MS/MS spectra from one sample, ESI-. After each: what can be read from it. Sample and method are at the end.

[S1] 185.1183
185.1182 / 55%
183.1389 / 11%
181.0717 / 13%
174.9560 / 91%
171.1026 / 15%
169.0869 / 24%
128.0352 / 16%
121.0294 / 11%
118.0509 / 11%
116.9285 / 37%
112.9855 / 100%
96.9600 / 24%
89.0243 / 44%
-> By mass alone: 171.1026 C9H15O3-, 89.0243 C3H5O3-. Commonly read as 89.0243 (lactate), though other structures fit.

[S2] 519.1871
519.1853 / 48% [precursor]
473.1821 / 100% [C25H29O9- (loss of CH2O2)]
117.0194 / 56% [C4H5O4-]
-> The ion is C26H31O11-.

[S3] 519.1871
473.1820 / 100% [C25H29O9- (loss of CH2O2)]
117.0196 / 63% [C4H5O4-]
-> The ion is C26H31O11-.

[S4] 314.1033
314.1037 / 100% [precursor]
296.2339 / 8%
255.2080 / 7%
226.0511 / 76% [C13H8NO3- (loss of C4H8O2)]
154.0662 / 14% [C11H8N-]
-> Best ion formula, uncertain: C17H16NO5-.

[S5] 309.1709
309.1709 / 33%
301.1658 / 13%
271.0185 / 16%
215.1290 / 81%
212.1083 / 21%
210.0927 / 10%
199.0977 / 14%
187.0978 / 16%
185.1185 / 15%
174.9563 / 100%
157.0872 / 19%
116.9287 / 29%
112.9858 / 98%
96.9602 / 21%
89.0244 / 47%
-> By mass alone: 157.0872 C8H13O3-, 89.0244 C3H5O3-. Commonly read as 89.0244 (lactate), though other structures fit.

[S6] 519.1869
473.1819 / 83% [C25H29O9- (loss of CH2O2)]
117.0194 / 100% [C4H5O4-]
-> The ion is C26H31O11-.

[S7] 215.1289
215.1290 / 100% [precursor]
197.1184 / 43% [C11H17O3- (loss of H2O)]
153.1286 / 28% [C10H17O- (loss of CH2O3)]
-> [M-H]- of C11H20O4; best candidate, uncertain: Undecanedioic acid, O=C(O)CCCCCCCCCC(=O)O. Likely class: Fatty Acyls.
Chance of each structure for C11H20O4 [M-H]-: Undecanedioic acid, O=C(O)CCCCCCCCCC(=O)O: 0.60 | none of these: 0.40

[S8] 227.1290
227.1292 / 29% [precursor]
183.1393 / 100% [C11H19O2- (loss of CO2)]
165.1288 / 21% [C11H17O- (loss of CH2O3)]
-> Tentatively the lipid FA 12:2;O2 (C12H20O4, [M-H]-).

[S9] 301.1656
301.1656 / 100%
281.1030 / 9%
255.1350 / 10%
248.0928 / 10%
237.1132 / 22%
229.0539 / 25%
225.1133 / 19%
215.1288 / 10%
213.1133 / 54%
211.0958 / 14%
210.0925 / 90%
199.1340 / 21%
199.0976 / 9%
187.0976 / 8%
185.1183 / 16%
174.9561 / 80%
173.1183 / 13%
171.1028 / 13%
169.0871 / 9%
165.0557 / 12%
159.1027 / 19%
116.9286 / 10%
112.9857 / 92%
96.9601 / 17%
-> By mass alone: 173.1183 C9H17O3-, 171.1028 C9H15O3-, 169.0871 C9H13O3-, 159.1027 C8H15O3-.

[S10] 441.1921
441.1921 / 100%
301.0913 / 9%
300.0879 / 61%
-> The ion is C25H29O7-. A better scan would help confirm this.

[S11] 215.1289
215.1290 / 100% [precursor]
197.1186 / 29% [C11H17O3- (loss of H2O)]
153.1286 / 22% [C10H17O- (loss of CH2O3)]
-> [M-H]- of C11H20O4; best candidate, uncertain: Undecanedioic acid, O=C(O)CCCCCCCCCC(=O)O. Likely class: Fatty Acyls.
Chance of each structure for C11H20O4 [M-H]-: Undecanedioic acid, O=C(O)CCCCCCCCCC(=O)O: 0.60 | none of these: 0.40

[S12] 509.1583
509.1584 / 90% [precursor]
475.1872 / 5%
474.1852 / 27%
473.1819 / 100% [C25H29O9- (loss of HCl)]
211.0959 / 5%
210.0925 / 33%
-> Likely formula C25H30O9 ([M+Cl]-, ion C25H30ClO9-). Another ion of the same compound would help confirm this.

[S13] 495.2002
495.1992 / 100% [precursor]
323.0902 / 9% [C12H20O8P-]
187.0977 / 21% [C9H15O4-]
171.1027 / 18% [C9H15O3-]
152.9959 / 15% [C3H6O5P-]
125.0972 / 12% [C8H13O-]
78.9590 / 98% [O3P-]
-> Tentatively the lipid PA 18:2;O3 (C21H37O11P, [M-H]-).

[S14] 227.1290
227.1290 / 28% [precursor]
183.1391 / 100% [C11H19O2- (loss of CO2)]
165.1285 / 21% [C11H17O- (loss of CH2O3)]
-> Tentatively the lipid FA 12:2;O2 (C12H20O4, [M-H]-).

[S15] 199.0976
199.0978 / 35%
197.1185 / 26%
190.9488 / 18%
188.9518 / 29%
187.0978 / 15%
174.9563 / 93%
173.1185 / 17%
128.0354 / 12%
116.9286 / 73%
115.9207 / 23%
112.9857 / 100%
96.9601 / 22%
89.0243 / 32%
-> By mass alone: 128.0354 C5H6NO3-, 89.0243 C3H5O3-. Commonly read as 89.0243 (lactate), though other structures fit.

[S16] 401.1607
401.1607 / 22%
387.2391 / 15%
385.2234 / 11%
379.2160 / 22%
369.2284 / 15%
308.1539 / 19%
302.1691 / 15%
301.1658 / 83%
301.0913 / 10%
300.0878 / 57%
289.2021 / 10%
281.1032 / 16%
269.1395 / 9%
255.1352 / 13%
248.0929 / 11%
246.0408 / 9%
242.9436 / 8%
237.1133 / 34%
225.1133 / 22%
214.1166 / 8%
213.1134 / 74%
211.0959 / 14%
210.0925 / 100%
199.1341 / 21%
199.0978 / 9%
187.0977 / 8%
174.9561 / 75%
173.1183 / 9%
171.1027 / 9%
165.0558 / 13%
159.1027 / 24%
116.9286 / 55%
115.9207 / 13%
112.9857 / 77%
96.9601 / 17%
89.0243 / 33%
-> By mass alone: 173.1183 C9H17O3-, 171.1027 C9H15O3-, 159.1027 C8H15O3-, 89.0243 C3H5O3-. Commonly read as 89.0243 (lactate), though other structures fit.
